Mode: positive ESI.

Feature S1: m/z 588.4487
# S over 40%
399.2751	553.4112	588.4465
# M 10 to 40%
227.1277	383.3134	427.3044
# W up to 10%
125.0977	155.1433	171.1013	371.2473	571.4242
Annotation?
Tentative composition C32H62NO8+. Eluted at 203 s.
Fragment ions: 171.1013 C9H15O3+; 227.1277 C12H19O4+; 383.3134 C23H43O4+; 399.2751 C22H39O6+ loss of C10H23NO2; 427.3044 C24H43O6+ loss of C8H19NO2; 553.4112 C32H57O7+ loss of H2O + NH3; 588.4465 precursor

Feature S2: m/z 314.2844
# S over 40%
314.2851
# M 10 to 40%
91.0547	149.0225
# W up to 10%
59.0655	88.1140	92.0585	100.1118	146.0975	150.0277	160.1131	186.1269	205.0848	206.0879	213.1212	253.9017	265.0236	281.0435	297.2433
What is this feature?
Low-mass fragments fit 160.1131 C11H14N+, 146.0975 C10H12N+, 100.1118 C6H14N+, 91.0547 C7H7+. Often a marker: 91.0547 (benzyl or tropylium); isomers are possible. No confident formula. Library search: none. Eluted at 273 s.

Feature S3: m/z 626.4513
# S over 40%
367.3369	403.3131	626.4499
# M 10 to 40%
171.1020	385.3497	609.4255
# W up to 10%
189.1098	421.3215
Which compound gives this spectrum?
Mass differences fit NH3 to 609.4255. Candidate ion formulas, none certain: C37H60N3O5+, score 0.55. If right, neutral C37H56N2O5, [M+NH4]+. Assuming C37H60N3O5+: fragment formulas: 609.4255 C37H57N2O5+, 421.3215 C28H41N2O+, 403.3131 C28H39N2+, 385.3497 C27H45O+, 367.3369 C27H43+, 171.1020 C9H15O3+. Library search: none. Eluted at 299 s.

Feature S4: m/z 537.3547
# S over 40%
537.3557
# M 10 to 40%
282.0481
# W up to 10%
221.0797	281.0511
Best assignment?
Ion formula C29H54KO6+; adduct and structure open. This ion alone may not settle the call. Eluted at 352 s.

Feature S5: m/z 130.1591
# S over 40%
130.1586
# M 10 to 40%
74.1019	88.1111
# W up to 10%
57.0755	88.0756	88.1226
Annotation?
Ion formula C8H20N+; adduct and structure open. Eluted at 387 s.

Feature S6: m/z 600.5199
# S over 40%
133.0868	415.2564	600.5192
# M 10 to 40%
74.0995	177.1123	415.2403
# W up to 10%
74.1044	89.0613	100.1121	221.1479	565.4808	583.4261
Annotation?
Tentative composition C35H70NO6+. This spectrum alone may not be enough to confirm it. Eluted at 394 s.

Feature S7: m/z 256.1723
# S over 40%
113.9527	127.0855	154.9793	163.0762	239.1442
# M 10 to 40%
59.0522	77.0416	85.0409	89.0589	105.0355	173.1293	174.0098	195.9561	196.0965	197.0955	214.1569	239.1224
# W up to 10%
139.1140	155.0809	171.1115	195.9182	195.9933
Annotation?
No confident formula. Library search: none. Eluted at 396 s.

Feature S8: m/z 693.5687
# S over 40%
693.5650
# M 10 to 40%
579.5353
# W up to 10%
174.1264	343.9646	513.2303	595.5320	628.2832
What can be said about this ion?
Candidate ion formulas, none certain: C42H77O7+, score 0.18. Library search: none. Eluted at 476 s.

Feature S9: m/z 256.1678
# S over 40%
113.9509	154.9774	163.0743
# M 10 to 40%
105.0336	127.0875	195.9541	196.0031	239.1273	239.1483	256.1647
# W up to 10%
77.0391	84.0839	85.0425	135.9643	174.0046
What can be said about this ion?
Low-mass fragments fit 127.0875 C6H11N2O+, 77.0391 C6H5+. No confident formula. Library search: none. Eluted at 543 s.

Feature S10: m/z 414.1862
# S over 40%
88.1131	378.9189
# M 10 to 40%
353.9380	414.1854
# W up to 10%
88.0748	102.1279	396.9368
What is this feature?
Low-mass fragments fit 102.1279 C6H16N+, 88.1131 C5H14N+. No confident formula. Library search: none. Eluted at 637 s.

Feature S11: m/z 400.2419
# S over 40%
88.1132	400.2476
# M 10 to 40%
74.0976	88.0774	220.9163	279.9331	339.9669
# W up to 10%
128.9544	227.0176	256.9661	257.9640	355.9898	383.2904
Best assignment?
Low-mass fragments fit 88.1132 C5H14N+, 74.0976 C4H12N+. No confident formula. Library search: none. Eluted at 945 s.

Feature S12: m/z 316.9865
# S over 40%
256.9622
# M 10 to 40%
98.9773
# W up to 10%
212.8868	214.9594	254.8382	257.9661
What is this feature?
Reads as inorganic or metal-containing ion. Estimated probability 0.80. Eluted at 1104 s.

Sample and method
Material: lipid standards
Run type: standard
Method: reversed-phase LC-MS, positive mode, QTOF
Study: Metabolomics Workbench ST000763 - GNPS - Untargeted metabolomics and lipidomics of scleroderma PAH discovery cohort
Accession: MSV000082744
